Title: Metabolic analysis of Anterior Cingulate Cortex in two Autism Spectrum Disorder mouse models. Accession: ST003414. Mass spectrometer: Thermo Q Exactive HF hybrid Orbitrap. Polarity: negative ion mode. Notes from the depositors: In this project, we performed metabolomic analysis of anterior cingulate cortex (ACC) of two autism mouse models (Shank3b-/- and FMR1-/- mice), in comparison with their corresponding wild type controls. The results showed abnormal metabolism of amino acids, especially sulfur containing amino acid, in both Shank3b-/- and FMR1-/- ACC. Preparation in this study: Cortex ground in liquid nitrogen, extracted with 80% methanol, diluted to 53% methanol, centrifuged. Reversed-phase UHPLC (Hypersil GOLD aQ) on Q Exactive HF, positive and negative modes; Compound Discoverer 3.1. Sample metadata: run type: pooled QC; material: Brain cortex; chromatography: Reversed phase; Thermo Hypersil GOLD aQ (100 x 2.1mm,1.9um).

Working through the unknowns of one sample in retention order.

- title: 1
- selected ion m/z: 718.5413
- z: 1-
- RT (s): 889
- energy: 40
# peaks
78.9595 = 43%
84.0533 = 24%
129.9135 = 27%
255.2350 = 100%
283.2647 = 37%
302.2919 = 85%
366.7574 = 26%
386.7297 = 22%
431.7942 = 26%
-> Likely formula C39H78NO8P ([M-H]-, ion C39H77NO8P-). Much of the strong signal is not assigned to this ion.

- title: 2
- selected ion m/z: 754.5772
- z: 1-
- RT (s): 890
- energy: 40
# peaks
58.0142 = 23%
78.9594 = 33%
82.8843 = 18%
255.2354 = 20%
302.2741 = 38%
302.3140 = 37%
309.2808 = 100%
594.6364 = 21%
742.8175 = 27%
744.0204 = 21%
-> Likely formula C43H82NO7P ([M-H]-, ion C43H81NO7P-).

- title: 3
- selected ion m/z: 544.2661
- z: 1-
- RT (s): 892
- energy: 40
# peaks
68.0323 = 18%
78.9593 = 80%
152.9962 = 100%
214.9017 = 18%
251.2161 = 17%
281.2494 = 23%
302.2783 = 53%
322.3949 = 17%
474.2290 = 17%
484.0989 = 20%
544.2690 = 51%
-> Probably LPS 18:1, C24H46NO9P, as [M+Na-2H]-. Another ion of the same compound would help confirm this. (p = 0.82).
Peak formulas, by exact mass: m/z 544.2690 C24H44NNaO9P- (precursor); m/z 474.2290 C22H37NO8P- loss of C2H7NaO; m/z 281.2494 C18H33O2-; m/z 78.9593 O3P-

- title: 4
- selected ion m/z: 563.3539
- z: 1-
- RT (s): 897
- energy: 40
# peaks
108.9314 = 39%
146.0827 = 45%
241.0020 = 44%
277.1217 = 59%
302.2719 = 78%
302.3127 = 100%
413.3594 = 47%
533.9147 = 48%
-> Ion formula probably C31H51N2O5S-.

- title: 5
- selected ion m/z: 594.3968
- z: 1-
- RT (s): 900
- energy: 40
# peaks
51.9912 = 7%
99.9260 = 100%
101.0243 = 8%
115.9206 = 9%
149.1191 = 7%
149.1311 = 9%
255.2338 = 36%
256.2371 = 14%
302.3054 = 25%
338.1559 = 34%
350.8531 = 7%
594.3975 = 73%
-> Formula: undetermined. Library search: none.

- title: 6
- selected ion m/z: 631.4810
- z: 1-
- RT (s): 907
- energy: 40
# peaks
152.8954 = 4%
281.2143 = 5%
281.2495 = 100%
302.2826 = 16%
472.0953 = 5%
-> Ranked ion formulas (unconfirmed): C35H67O9- 0.68. If right, neutral C35H68O9, [M-H]-. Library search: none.

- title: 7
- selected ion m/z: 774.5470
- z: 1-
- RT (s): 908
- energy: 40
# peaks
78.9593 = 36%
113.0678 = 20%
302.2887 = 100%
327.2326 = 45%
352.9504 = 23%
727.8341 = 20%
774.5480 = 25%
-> Ion formula probably C45H77NO7P-. Much of the strong signal is not assigned to this ion.

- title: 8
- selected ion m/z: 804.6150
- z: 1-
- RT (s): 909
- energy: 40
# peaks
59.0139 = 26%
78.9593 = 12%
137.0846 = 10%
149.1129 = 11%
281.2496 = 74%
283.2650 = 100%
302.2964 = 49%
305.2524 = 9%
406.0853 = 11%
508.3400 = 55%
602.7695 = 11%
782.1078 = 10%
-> Ion formula probably C44H87NO9P-. (p = 0.57).
Peak formulas, by exact mass: m/z 283.2650 C18H35O2-; m/z 281.2496 C18H33O2-; m/z 78.9593 O3P-; m/z 59.0139 C2H3O2-

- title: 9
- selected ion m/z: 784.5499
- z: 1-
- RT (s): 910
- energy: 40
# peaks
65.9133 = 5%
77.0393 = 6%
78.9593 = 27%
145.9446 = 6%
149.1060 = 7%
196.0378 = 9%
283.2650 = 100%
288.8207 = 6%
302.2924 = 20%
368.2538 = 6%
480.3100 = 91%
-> Ion formula probably C43H79NO9P-. Another ion of the same compound would help confirm this. (p = 0.51).
Peak formulas, by exact mass: m/z 480.3100 C23H47NO7P-; m/z 283.2650 C18H35O2-; m/z 196.0378 C5H11NO5P-; m/z 78.9593 O3P-; m/z 77.0393 C6H5-

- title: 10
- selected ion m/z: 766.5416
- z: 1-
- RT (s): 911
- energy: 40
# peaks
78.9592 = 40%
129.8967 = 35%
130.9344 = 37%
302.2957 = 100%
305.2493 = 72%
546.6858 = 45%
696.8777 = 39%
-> Ion formula probably C43H77NO8P-.

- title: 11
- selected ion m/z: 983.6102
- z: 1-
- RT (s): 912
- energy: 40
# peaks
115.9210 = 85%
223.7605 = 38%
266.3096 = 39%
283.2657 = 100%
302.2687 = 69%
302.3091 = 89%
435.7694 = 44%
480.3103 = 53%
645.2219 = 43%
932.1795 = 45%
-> Ion formula probably C46H94N2NaO14P2-. Another ion of the same compound would help confirm this.

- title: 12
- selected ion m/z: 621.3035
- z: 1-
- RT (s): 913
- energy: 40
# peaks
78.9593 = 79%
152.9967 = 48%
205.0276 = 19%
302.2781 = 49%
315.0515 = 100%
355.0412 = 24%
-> Composition C27H51NaO12P-; not identified further. Class: Glycerophospholipids. Another ion of the same compound would help confirm this. (p = 0.98).
Peak formulas, by exact mass: m/z 355.0412 C9H17NaO11P-; m/z 78.9593 O3P-

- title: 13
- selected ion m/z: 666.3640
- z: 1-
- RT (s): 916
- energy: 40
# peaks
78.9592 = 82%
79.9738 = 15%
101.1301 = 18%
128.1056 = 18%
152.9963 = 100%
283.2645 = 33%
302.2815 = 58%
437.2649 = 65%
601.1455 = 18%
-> Ion formula probably C31H57NO12P-. (p = 0.72).
Peak formulas, by exact mass: m/z 283.2645 C18H35O2-; m/z 152.9963 C3H6O5P-; m/z 78.9592 O3P-

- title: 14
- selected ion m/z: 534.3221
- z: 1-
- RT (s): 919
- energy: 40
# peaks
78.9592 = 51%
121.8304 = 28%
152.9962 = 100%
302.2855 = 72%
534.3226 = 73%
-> Ion formula probably C26H49NO8P-. (p = 0.50).
Peak formulas, by exact mass: m/z 534.3226 C26H49NO8P- (precursor); m/z 302.2855 C21H36N-; m/z 152.9962 C3H6O5P-; m/z 78.9592 O3P-
Structure candidates for C26H50NO8P [M-H]-, most likely first: CCCCCCCCCC=CCCCCCCCC(=O)NCCOP(=O)(O)OCC(O)COC(C)=O: 0.24; CCCC=CCCCCCCCC(=O)NCCOP(=O)(O)OCC(O)COC(=O)CCCCCCC: 0.03; something else: 0.73

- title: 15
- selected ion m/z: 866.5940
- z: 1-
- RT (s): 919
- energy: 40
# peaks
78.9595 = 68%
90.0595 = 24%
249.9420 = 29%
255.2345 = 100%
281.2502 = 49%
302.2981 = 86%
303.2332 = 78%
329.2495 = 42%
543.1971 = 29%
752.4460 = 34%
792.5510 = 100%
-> Likely formula C46H82NO8P ([M+CH3COO]-, ion C48H85NO10P-). Class: Glycerophospholipids. (p = 0.93).
Peak formulas, by exact mass: m/z 329.2495 C22H33O2-; m/z 303.2332 C20H31O2-; m/z 281.2502 C18H33O2-; m/z 255.2345 C16H31O2-; m/z 78.9595 O3P-

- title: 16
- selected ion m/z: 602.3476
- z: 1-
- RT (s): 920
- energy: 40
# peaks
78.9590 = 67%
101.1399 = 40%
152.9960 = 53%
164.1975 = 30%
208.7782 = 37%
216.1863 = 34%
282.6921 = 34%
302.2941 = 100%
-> Ion formula probably C30H53NO9P-. Much of the strong signal is not assigned to this ion.

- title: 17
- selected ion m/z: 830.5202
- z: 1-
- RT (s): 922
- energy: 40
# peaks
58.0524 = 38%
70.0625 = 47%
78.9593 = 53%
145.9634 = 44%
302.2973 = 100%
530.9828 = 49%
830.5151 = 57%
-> Ion formula probably C41H76F3NO10P-. Another ion of the same compound would help confirm this.

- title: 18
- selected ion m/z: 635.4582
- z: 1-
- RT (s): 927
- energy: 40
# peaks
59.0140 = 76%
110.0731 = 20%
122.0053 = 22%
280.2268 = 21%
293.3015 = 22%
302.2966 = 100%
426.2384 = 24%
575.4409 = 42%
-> Formula: undetermined. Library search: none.

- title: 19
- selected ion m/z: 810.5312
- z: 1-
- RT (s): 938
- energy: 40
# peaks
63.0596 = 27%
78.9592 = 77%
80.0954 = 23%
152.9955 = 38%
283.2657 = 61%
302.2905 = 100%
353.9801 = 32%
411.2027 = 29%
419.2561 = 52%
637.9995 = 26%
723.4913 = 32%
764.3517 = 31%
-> Composition C44H77NO10P-; not identified further. This scan alone may not settle the call.

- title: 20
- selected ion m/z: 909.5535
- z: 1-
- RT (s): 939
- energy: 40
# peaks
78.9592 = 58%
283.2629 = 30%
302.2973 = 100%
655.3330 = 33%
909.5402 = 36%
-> Ion formula probably C49H82O13P-. This scan alone may not settle the call.

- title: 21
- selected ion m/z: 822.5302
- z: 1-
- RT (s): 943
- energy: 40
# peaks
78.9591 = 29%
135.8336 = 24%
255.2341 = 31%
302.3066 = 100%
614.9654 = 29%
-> A weak lead: PE 38:6, C43H74NO8P, [M+CH3COO]-. Another ion of the same compound would help confirm this. (p = 0.51).
Peak formulas, by exact mass: m/z 302.3066 C18H40NO2-; m/z 255.2341 C16H31O2-; m/z 78.9591 O3P-

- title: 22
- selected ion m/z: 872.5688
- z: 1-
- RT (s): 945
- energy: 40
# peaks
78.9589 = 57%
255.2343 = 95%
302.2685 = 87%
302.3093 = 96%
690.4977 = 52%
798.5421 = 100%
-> Ion formula probably C46H83NO12P-.
